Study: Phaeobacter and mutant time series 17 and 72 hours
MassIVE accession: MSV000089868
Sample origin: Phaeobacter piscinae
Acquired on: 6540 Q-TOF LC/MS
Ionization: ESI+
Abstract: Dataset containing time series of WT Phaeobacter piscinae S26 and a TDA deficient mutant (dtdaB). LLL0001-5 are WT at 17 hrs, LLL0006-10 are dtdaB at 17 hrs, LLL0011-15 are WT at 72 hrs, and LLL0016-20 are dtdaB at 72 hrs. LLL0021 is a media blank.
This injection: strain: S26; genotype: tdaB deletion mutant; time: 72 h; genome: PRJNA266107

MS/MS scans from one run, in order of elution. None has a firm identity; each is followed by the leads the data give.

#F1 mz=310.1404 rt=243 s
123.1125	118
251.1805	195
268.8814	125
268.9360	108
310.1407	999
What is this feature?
The ion is C14H25KNO4+. This ion alone may not settle the call.

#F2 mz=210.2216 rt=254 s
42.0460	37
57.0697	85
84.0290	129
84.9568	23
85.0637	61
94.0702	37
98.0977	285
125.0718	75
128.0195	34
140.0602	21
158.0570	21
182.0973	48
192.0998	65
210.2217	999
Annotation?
Ion formula probably C14H28N+.

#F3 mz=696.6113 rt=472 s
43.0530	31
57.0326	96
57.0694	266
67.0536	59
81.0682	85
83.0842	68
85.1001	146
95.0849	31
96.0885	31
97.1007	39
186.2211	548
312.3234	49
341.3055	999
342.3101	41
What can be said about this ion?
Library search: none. Tentative formulas, best first: C42H82NO6+ (score 0.87, explains 75%). If right, neutral C42H78O6, [M+NH4]+. Under C42H82NO6+: fragment formulas: 341.3055 C21H41O3+, 186.2211 C12H28N+, 85.1001 C6H13+, 67.0536 C5H7+, 57.0694 C4H9+, 57.0326 C3H5O+.
